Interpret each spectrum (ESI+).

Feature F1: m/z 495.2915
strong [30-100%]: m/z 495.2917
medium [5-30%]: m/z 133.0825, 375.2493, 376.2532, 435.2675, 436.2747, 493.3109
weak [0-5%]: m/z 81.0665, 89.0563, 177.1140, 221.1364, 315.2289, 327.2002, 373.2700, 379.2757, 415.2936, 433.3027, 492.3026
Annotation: Best ion formula, uncertain: C27H43O8+. A better scan would help confirm this. RT = 6.7 min

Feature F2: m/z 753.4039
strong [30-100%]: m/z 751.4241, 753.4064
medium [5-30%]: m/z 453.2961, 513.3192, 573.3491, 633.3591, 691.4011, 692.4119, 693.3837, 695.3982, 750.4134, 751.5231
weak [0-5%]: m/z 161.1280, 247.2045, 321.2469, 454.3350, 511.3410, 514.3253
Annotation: Precursor loses C2H4O2 to 693.3837. RT = 6.7 min

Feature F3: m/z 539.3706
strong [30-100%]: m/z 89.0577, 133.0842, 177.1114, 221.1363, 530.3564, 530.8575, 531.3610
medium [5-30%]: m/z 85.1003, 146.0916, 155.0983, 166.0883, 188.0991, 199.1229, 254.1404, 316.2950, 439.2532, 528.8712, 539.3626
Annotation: Small ions: 146.0916 C5H12N3O2+, 85.1003 C6H13+. RT = 6.8 min

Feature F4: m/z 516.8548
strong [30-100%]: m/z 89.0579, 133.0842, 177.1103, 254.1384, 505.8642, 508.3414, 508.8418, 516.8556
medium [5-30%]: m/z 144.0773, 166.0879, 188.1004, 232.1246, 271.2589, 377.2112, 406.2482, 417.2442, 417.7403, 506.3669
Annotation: No confident match or formula. RT = 6.8 min

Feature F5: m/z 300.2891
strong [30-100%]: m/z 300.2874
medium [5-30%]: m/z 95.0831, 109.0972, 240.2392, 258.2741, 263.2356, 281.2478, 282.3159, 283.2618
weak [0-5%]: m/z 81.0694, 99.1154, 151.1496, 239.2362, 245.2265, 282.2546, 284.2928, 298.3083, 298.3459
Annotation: Ion formula C18H38NO2+; adduct and structure open. RT = 6.8 min

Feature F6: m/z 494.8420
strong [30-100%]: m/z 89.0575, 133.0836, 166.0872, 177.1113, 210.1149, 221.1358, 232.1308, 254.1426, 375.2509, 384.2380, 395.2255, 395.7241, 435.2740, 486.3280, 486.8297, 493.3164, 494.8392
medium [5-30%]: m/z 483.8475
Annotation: Not annotated. RT = 6.8 min

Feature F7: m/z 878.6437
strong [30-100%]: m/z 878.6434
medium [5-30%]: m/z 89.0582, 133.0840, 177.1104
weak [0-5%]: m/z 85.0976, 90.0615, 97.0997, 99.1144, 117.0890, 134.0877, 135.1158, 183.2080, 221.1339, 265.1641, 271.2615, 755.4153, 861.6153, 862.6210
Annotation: Best ion formula, uncertain: C43H92NO16+. A better scan would help confirm this. RT = 6.8 min

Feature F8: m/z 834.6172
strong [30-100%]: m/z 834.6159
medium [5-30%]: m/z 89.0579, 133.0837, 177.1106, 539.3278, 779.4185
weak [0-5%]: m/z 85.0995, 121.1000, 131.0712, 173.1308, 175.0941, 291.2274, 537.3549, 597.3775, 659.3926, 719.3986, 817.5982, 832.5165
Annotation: Best ion formula, uncertain: C41H88NO15+. A better scan would help confirm this. RT = 6.8 min

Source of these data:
Species: Homo sapiens
MS platform: maXis impact HD
Method: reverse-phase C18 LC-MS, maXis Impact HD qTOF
Extract: 90% ethanol-water
Material: stool (fecal swab)
Dataset: American Gut Phase 1 - Metabolomics
